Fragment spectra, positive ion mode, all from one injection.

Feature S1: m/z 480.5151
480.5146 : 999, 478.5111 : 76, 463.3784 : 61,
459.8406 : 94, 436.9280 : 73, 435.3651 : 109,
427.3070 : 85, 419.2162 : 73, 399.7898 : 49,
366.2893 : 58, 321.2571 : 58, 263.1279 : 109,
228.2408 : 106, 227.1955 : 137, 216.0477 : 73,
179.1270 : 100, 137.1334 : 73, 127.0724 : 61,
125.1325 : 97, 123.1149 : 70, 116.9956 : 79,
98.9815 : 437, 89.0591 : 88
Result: Tentative composition C32H66NO+. This scan alone may not settle the call. Observed at 9.5 min.

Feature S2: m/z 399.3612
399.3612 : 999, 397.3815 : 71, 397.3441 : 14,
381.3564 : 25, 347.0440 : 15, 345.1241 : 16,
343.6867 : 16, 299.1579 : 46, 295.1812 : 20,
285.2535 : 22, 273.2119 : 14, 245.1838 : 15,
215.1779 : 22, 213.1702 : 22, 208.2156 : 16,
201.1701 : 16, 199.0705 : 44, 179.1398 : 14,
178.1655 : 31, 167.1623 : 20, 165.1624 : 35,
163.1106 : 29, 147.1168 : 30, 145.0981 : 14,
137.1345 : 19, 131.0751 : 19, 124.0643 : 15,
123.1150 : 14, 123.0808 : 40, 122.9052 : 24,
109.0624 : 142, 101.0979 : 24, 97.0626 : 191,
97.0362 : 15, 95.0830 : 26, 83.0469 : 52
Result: Likely formula C28H46O ([M+H]+, ion C28H47O+). Class: Steroids and steroid derivatives. Observed at 9.6 min.
Fragment ions: 399.3612: C28H47O+ (precursor); 285.2535: C21H33+; 215.1779: C16H23+; 179.1398: C12H19O+; 165.1624: C12H21+; 163.1106: C11H15O+; 147.1168: C11H15+; 123.1150: C9H15+; 123.0808: C8H11O+; 109.0624: C7H9O+; 97.0626: C6H9O+; 95.0830: C7H11+; 83.0469: C5H7O+
Structure candidates for C28H46O [M+H]+, most likely first: CCC(C)CCCC(C)C1CCC2C3CCC4=CC(=O)CCC4(C)C3CCC12C 0.21; campest-4-en-3-one, CC(C)C(C)CCC(C)C1CCC2C3CCC4=CC(=O)CCC4(C)C3CCC12C 0.12; CCC(CCCC1CCC2C3CCC4=CC(=O)CCC4(C)C3CCC12C)C(C)C 0.04; CCC(CCCC(C)C)C1CCC2C3CCC4=CC(=O)CCC4(C)C3CCC12C 0.03; other 0.60

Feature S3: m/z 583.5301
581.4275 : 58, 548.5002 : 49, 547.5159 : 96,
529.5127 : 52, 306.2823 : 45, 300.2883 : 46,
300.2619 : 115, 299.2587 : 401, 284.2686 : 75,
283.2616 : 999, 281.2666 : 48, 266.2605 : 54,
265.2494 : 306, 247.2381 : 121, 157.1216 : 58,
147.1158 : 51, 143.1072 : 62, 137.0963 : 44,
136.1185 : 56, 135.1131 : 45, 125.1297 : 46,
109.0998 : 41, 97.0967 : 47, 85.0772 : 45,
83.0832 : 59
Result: Likely formula C36H70O5 ([M+H]+, ion C36H71O5+). Class: Fatty Acyls. Observed at 9.6 min.
Fragment ions: 529.5127: C33H69O4+ (C3H2O lost); 299.2587: C18H35O3+; 283.2616: C18H35O2+; 265.2494: C18H33O+; 247.2381: C18H31+; 157.1216: C9H17O2+; 147.1158: C11H15+; 143.1072: C8H15O2+; 137.0963: C9H13O+; 125.1297: C9H17+; 109.0998: C8H13+; 83.0832: C6H11+
Structure candidates for C36H70O5 [M+H]+, most likely first: 12-(12-hydroxyoctadecanoyloxy)octadecanoic acid, CCCCCCC(O)CCCCCCCCCCC(=O)OC(CCCCCC)CCCCCCCCCCC(=O)O 0.13; 12-(7-hydroxyoctadecanoyloxy)octadecanoic acid, CCCCCCCCCCCC(O)CCCCCC(=O)OC(CCCCCC)CCCCCCCCCCC(=O)O 0.06; other 0.81

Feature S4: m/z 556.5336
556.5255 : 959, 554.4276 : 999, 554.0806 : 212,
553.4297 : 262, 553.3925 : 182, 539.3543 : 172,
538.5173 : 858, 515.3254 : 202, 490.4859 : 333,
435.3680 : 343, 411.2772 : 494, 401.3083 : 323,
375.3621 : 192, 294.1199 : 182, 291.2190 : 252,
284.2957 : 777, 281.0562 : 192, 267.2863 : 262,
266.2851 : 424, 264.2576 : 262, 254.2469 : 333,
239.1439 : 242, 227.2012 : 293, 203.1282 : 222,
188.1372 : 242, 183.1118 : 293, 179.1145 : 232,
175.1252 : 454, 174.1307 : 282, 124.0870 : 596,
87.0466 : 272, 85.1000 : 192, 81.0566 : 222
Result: The ion is C34H70NO4+. This scan alone may not settle the call. Observed at 9.8 min.

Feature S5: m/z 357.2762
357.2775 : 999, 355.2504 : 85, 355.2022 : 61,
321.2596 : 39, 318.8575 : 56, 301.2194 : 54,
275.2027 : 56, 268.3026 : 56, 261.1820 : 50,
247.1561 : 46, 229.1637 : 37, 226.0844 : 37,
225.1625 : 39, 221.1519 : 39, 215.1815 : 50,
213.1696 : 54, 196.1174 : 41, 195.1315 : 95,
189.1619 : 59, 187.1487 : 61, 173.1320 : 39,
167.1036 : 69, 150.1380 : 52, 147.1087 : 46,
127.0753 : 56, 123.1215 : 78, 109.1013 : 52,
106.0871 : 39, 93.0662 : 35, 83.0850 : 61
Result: The ion is C24H37O2+. This scan alone may not settle the call. Observed at 9.8 min.

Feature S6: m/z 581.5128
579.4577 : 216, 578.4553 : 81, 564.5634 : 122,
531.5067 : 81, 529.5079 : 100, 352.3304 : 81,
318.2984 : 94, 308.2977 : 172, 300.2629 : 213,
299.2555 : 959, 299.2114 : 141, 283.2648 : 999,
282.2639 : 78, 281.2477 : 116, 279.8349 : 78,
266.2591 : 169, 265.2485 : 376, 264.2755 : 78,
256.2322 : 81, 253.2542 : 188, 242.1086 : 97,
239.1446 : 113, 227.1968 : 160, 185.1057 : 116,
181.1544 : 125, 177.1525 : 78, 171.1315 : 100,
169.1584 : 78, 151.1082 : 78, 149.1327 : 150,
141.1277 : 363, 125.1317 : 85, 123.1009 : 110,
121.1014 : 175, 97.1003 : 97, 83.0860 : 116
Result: Tentative composition C36H69O5+. Observed at 9.5 min.
Fragment ions: 299.2555: C18H35O3+; 281.2477: C18H33O2+; 265.2485: C18H33O+; 227.1968: C14H27O2+; 169.1584: C11H21O+; 149.1327: C11H17+; 141.1277: C9H17O+; 125.1317: C9H17+; 121.1014: C9H13+; 97.1003: C7H13+; 83.0860: C6H11+

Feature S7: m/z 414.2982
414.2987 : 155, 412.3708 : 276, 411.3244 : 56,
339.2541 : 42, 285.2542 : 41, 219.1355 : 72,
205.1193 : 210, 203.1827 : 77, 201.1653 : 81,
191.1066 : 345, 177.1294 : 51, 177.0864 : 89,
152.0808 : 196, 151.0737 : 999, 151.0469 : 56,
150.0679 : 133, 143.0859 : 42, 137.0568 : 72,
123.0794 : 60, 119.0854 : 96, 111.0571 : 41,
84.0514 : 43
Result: The ion is C26H40NO3+. This scan alone may not settle the call. Observed at 9.5 min.
Fragment ions: 414.2987: C26H40NO3+ (precursor); 285.2542: C21H33+; 219.1355: C14H19O2+; 205.1193: C13H17O2+; 191.1066: C12H15O2+; 151.0737: C9H11O2+; 143.0859: C11H11+; 123.0794: C8H11O+; 119.0854: C9H11+

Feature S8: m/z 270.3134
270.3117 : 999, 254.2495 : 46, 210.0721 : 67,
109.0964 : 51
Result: Tentative composition C18H40N+. Observed at 9.5 min.

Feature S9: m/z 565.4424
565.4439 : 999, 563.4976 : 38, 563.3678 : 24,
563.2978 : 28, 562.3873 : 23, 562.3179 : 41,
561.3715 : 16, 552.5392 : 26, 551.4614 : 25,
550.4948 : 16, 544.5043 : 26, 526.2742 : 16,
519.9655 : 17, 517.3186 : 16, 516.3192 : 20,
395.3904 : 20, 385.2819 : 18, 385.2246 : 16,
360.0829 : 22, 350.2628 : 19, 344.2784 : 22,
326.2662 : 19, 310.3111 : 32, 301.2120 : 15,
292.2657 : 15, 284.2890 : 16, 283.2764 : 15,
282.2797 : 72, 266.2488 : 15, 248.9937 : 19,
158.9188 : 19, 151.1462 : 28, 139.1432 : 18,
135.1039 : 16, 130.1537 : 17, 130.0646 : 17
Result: Tentative composition C32H62NaO6+. Another ion of the same compound would help confirm this. Observed at 9.7 min.

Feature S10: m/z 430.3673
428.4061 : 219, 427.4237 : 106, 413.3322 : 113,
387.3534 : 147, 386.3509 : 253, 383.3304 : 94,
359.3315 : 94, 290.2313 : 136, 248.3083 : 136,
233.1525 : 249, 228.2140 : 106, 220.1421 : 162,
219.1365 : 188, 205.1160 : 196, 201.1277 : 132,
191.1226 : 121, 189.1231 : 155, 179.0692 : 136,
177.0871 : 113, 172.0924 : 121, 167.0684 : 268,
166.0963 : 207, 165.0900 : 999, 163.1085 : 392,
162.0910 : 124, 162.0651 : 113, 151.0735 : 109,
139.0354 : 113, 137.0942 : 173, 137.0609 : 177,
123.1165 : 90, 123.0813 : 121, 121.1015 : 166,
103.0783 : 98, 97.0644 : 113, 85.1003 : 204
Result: By mass alone: 123.0813 C8H11O+, 121.1015 C9H13+, 85.1003 C6H13+. Observed at 9.4 min.

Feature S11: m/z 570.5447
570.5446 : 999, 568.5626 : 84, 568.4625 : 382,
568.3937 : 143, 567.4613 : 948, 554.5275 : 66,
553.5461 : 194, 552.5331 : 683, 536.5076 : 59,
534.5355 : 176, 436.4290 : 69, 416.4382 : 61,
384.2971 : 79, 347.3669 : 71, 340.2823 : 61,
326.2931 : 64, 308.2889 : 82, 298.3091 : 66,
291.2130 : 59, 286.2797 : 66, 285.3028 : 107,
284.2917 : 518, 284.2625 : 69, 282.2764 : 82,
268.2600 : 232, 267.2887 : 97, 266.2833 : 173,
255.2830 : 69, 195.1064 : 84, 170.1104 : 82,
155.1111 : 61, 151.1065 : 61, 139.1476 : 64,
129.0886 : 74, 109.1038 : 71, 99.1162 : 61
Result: Tentative composition C35H72NO4+. Observed at 9.7 min.

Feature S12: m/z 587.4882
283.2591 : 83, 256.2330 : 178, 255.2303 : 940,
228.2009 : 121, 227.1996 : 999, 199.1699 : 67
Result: Likely formula C34H66O7 ([M+H]+, ion C34H67O7+). Observed at 9.7 min.
Fragment ions: 283.2591: C18H35O2+; 255.2303: C16H31O2+; 227.1996: C14H27O2+; 199.1699: C12H23O2+
Structure candidates for C34H66O7 [M+H]+, most likely first: CCCCCCCCCCCCCC(=O)OCCOCCOCCOCCOC(=O)CCCCCCCCCCC (in silico) 0.21; other 0.79

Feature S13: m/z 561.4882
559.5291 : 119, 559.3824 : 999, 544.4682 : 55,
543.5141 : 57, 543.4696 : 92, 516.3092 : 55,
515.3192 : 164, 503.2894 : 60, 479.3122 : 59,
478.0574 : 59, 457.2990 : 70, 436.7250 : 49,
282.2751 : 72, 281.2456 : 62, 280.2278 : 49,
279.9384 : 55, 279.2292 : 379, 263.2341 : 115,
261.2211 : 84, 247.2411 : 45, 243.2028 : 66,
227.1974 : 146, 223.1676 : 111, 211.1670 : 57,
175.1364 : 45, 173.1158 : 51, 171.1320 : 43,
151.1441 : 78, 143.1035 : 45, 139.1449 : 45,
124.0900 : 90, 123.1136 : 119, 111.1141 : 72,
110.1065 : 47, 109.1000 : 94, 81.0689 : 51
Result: Tentative composition C36H65O4+. This scan alone may not settle the call. Observed at 9.9 min.

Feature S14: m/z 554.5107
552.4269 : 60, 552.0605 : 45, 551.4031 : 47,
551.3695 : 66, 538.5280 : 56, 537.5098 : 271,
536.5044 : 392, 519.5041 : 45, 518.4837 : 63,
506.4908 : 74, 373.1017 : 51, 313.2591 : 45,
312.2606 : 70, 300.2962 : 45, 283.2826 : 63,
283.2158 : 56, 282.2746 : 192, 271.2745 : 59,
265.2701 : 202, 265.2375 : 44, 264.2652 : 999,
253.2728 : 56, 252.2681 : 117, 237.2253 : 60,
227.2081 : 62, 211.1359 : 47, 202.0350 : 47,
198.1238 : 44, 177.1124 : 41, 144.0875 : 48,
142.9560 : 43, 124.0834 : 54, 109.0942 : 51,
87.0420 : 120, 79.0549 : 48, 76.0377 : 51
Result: Likely formula C34H67NO4 ([M+H]+, ion C34H68NO4+). Class: Organooxygen compounds. Observed at 9.6 min.
Fragment ions: 536.5044: C34H66NO3+ (H2O lost); 518.4837: C34H64NO2+ (2 H2O lost); 506.4908: C33H64NO2+ (CH4O2 lost); 282.2746: C18H36NO+; 264.2652: C18H34N+; 252.2681: C17H34N+; 87.0420: C4H7O2+; 79.0549: C6H7+; 76.0377: C2H6NO2+

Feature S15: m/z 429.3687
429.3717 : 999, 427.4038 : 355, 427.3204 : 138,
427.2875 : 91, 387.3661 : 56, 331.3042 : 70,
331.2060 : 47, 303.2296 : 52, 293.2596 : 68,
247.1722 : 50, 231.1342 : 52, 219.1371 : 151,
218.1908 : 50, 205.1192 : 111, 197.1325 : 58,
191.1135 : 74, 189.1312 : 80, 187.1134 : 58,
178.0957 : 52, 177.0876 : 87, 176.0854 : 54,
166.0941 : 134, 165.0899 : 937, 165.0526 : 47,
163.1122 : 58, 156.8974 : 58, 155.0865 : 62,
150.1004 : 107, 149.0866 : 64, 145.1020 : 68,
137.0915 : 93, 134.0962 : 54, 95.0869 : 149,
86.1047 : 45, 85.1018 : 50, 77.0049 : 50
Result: The ion is C29H49O2+. This scan alone may not settle the call. Observed at 9.6 min.
Fragment ions: 429.3717: C29H49O2+ (precursor); 303.2296: C20H31O2+; 231.1342: C15H19O2+; 219.1371: C14H19O2+; 205.1192: C13H17O2+; 197.1325: C15H17+; 165.0899: C10H13O2+; 163.1122: C11H15O+; 145.1020: C11H13+; 85.1018: C6H13+

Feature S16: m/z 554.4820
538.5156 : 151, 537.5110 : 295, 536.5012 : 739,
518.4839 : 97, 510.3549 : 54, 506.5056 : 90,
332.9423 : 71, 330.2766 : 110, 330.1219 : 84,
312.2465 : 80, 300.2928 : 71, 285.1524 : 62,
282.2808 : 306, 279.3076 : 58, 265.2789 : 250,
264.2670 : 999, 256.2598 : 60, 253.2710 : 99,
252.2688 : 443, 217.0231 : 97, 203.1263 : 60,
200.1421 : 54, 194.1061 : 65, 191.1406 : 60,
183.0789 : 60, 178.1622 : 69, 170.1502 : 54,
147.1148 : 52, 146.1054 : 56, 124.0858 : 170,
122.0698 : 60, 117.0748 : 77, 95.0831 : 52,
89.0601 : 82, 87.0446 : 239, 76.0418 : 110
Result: [M+H]+ of C33H63NO5; a weak lead is CC(C)CCCCCCCCCCCC(=O)OC(CCCCCCCCCCC(C)C)CC(=O)NCC(=O)O or something close to it. Class: Carboxylic acids and derivatives. This scan alone may not settle the call. Observed at 9.6 min.
Fragment ions: 264.2670: C18H34N+; 256.2598: C16H34NO+; 252.2688: C17H34N+; 203.1263: C10H19O4+; 200.1421: C14H18N+; 191.1406: C13H19O+; 183.0789: C13H11O+; 147.1148: C11H15+; 95.0831: C7H11+; 87.0446: C4H7O2+
Structure candidates for C33H63NO5 [M+H]+, most likely first: CC(C)CCCCCCCCCCCC(=O)OC(CCCCCCCCCCC(C)C)CC(=O)NCC(=O)O 0.12; Topostin B-553, CCCCCCCCCCCCCC(CC(=O)NCC(=O)O)OC(=O)CCCCCCCCCCCC(C)C 0.08; other 0.80

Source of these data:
Organism or sample type: Homo sapiens
MS platform: maXis
Study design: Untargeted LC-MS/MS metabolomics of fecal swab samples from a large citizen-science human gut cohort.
Material: feces
Clinical group: healthy
Extract: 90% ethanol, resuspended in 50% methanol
Study: AmericanGut3K dataset
Keywords: Fecal
MassIVE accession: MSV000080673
